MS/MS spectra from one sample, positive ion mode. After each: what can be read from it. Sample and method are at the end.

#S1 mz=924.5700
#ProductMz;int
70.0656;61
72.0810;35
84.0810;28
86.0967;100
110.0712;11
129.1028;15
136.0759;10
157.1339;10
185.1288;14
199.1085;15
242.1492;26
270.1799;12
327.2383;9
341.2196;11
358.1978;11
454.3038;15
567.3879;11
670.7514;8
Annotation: Small ions: 157.1339 C8H17N2O+, 136.0759 C8H10NO+, 129.1028 C6H13N2O+, 110.0712 C5H8N3+, 86.0967 C5H12N+, 84.0810 C5H10N+, 72.0810 C4H10N+, 70.0656 C4H8N+. Often a marker: 86.0967 (leucine or isoleucine immonium), 84.0810 (lysine or pipecolate immonium), 70.0656 (proline immonium); isomers are possible. Observed at 4.0 min.

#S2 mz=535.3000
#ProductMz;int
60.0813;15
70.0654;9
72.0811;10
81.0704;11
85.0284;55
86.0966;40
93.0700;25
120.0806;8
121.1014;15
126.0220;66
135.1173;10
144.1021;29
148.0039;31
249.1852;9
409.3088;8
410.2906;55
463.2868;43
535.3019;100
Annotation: Small ions: 144.1021 C7H14NO2+, 135.1173 C10H15+, 121.1014 C9H13+, 120.0806 C8H10N+, 93.0700 C7H9+, 86.0966 C5H12N+, 85.0284 C4H5O2+, 81.0704 C6H9+, 72.0811 C4H10N+, 70.0654 C4H8N+, 60.0813 C3H10N+. Often a marker: 86.0966 (leucine or isoleucine immonium), 85.0284 (the acylcarnitine marker); isomers are possible. Observed at 4.1 min.

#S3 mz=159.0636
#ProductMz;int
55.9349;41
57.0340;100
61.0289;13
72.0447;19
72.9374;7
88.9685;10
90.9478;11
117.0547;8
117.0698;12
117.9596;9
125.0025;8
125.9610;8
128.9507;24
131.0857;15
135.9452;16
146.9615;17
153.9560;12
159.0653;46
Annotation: Tentative composition C5H12NaO4+. May be an in-source fragment. Observed at 4.1 min.

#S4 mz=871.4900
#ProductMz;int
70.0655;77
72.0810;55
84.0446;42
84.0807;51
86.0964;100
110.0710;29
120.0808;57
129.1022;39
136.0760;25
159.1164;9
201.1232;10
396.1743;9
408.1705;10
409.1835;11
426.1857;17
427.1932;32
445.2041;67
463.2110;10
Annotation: Small ions: 159.1164 C12H15+, 136.0760 C8H10NO+, 120.0808 C8H10N+, 110.0710 C5H8N3+, 86.0964 C5H12N+, 84.0807 C5H10N+, 84.0446 C4H6NO+, 72.0810 C4H10N+, 70.0655 C4H8N+. Often a marker: 136.0760 (tyrosine immonium), 120.0808 (phenylalanine immonium), 110.0710 (histidine immonium); isomers are possible. Observed at 4.5 min.

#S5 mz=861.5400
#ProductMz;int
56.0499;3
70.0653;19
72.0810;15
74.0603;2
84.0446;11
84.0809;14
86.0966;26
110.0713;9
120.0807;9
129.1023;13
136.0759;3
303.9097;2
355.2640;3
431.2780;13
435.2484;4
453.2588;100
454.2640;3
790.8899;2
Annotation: Small ions: 129.1023 C6H13N2O+, 120.0807 C8H10N+, 110.0713 C5H8N3+, 86.0966 C5H12N+, 84.0809 C5H10N+, 84.0446 C4H6NO+, 72.0810 C4H10N+, 70.0653 C4H8N+. Often a marker: 86.0966 (leucine or isoleucine immonium), 70.0653 (proline immonium); isomers are possible. Observed at 4.5 min.

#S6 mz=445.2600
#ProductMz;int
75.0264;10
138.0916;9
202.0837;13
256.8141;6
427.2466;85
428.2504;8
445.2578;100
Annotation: Small ions: 138.0916 C8H12NO+. Ranked ion formulas (unconfirmed): C26H37O6+ (53% of fragment height). Observed at 4.8 min.

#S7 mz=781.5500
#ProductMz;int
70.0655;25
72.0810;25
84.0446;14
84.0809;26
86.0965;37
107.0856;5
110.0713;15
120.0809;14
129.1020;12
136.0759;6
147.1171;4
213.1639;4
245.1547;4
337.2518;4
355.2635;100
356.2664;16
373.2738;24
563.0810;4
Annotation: Small ions: 136.0759 C8H10NO+, 120.0809 C8H10N+, 110.0713 C5H8N3+, 86.0965 C5H12N+, 84.0809 C5H10N+, 84.0446 C4H6NO+, 72.0810 C4H10N+, 70.0655 C4H8N+. Often a marker: 110.0713 (histidine immonium), 86.0965 (leucine or isoleucine immonium), 84.0809 (lysine or pipecolate immonium); isomers are possible. Observed at 4.9 min.

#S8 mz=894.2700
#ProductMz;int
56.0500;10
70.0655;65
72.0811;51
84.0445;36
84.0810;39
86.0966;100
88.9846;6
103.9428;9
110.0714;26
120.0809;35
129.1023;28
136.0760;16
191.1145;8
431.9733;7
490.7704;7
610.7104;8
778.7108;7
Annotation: Small ions: 136.0760 C8H10NO+, 129.1023 C6H13N2O+, 120.0809 C8H10N+, 110.0714 C5H8N3+, 86.0966 C5H12N+, 84.0810 C5H10N+, 84.0445 C4H6NO+, 72.0811 C4H10N+, 70.0655 C4H8N+, 56.0500 C3H6N+. Often a marker: 136.0760 (tyrosine immonium), 120.0809 (phenylalanine immonium), 110.0714 (histidine immonium); isomers are possible. Observed at 5.1 min.

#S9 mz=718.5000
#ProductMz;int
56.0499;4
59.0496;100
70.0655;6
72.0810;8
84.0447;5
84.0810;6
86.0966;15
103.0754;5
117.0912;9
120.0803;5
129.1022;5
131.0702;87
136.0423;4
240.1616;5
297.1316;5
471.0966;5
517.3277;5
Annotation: Small ions: 120.0803 C8H10N+, 117.0912 C6H13O2+, 103.0754 C5H11O2+, 86.0966 C5H12N+, 84.0810 C5H10N+, 72.0810 C4H10N+, 70.0655 C4H8N+, 59.0496 C3H7O+. Often a marker: 86.0966 (leucine or isoleucine immonium); isomers are possible. Ranked ion formulas (unconfirmed): C40H68N3O8+ (93% of fragment height). Observed at 5.3 min.

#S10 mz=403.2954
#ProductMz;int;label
67.0545;22;C5H7+
69.0704;6;C5H9+
72.0811;15;C4H10N+
81.0703;23;C6H9+
114.0915;60;C6H12NO+
123.1171;6;C9H15+
131.1180;27;C6H15N2O+
147.0805;22;C10H11O+
151.0754;12;C9H11O2+
163.0754;19;C10H11O2+
171.1172;6;C13H15+
175.0757;24;C11H11O2+
185.0964;7;C13H13O+
245.1902;11;C17H25O+ (C7H14N2O2 lost)
255.1746;11;C18H23O+ (C6H16N2O2 lost)
273.1842;19;C18H25O2+ (C6H14N2O lost)
344.2593;20;C22H34NO2+ (C2H5NO lost)
403.2963;100;C24H39N2O3+ (precursor)
Annotation: Tentative composition C24H39N2O3+. Observed at 5.3 min.

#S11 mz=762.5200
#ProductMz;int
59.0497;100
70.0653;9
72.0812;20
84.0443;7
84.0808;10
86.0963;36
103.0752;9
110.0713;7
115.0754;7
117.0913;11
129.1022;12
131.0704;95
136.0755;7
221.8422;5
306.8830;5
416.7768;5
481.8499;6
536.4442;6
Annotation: Small ions: 131.0704 C6H11O3+, 129.1022 C6H13N2O+, 117.0913 C6H13O2+, 115.0754 C6H11O2+, 110.0713 C5H8N3+, 86.0963 C5H12N+, 84.0808 C5H10N+, 84.0443 C4H6NO+, 72.0812 C4H10N+, 70.0653 C4H8N+, 59.0497 C3H7O+. Often a marker: 86.0963 (leucine or isoleucine immonium); isomers are possible. Observed at 5.3 min.

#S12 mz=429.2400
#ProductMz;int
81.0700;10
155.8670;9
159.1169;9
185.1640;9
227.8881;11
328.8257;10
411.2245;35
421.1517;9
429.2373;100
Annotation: Small ions: 159.1169 C12H15+, 81.0700 C6H9+. Observed at 5.3 min.

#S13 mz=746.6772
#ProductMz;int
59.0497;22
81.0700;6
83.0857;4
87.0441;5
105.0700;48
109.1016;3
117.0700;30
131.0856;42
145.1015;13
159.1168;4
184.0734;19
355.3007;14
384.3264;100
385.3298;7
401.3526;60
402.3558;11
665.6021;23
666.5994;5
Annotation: Small ions: 145.1015 C11H13+, 131.0856 C10H11+, 117.0700 C9H9+, 105.0700 C8H9+, 87.0441 C4H7O2+, 81.0700 C6H9+, 59.0497 C3H7O+. Ranked ion formulas (unconfirmed): C44H93NO5P+ (93% of fragment height). Observed at 8.7 min.

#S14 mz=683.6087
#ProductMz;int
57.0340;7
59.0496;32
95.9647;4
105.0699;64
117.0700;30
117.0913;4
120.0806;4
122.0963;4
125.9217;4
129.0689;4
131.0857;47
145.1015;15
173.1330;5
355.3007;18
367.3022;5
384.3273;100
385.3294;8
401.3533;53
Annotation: Small ions: 145.1015 C11H13+, 131.0857 C10H11+, 117.0700 C9H9+, 105.0699 C8H9+, 59.0496 C3H7O+, 57.0340 C3H5O+. Ranked ion formulas (unconfirmed): C44H79N2O3+ (81% of fragment height). Observed at 8.7 min.

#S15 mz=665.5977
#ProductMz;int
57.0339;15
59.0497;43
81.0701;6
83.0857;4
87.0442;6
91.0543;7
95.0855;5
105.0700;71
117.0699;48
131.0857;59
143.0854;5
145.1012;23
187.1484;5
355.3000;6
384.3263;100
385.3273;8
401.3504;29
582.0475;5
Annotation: Small ions: 145.1012 C11H13+, 143.0854 C11H11+, 131.0857 C10H11+, 117.0699 C9H9+, 105.0700 C8H9+, 91.0543 C7H7+, 87.0442 C4H7O2+, 81.0701 C6H9+, 59.0497 C3H7O+, 57.0339 C3H5O+. Ranked ion formulas (unconfirmed): C44H77N2O2+ (85% of fragment height). Observed at 8.8 min.

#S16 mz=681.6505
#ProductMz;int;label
55.0546;3;
59.0495;11;C3H7O+
83.0858;4;
98.0329;3;
100.1122;100;C6H14N+
117.1388;15;C6H17N2+
183.8254;3;
223.1445;3;
364.3572;20;C24H46NO+
381.3842;88;C24H49N2O+
382.3883;7;
423.4009;3;
582.7106;3;
645.6309;36;C42H81N2O2+ (2 H2O lost)
646.6283;4;
Annotation: [M+H]+ of C42H84N2O4; a weak lead is CCCCCCC(O)CCCCCCCCCCC(=O)NCCCCCCNC(=O)CCCCCCCCCCC(O)CCCCCC or something close to it. Likely class: Fatty Acyls. Observed at 8.8 min.
Possible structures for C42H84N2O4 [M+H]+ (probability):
  CCCCCCC(O)CCCCCCCCCCC(=O)NCCCCCCNC(=O)CCCCCCCCCCC(O)CCCCCC, p=58%
  other, p=42%

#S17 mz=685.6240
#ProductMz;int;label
59.0496;15;C3H7O+
81.0698;2;
101.9505;2;
105.0700;100;C8H9+
117.0702;11;C9H9+
118.0950;3;
118.8420;3;
122.0969;4;
131.0862;17;C10H11+
143.0851;2;
173.9510;2;
355.2970;3;
363.3350;3;
384.3279;27;C26H42NO+
386.3432;51;C26H44NO+
387.3477;14;
401.3536;19;C26H45N2O+
403.3688;14;C26H47N2O+
Annotation: Likely formula C44H80N2O3 ([M+H]+, ion C44H81N2O3+). Likely class: Fatty Acyls. Observed at 10.0 min.
Possible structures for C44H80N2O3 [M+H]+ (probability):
  CCCCCCCCCCCCCCCCCC(=O)NCc1cccc(CNC(=O)CCCCCCCCCCC(O)CCCCCC)c1, p=30%
  other, p=70%

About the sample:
Organism: Mus musculus
Instrument: Q Exactive
Material: caecum
Method: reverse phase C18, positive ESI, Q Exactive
Extract: methanol-water (1:1)
Dataset: ABX 3D Mouse Plates 1-16
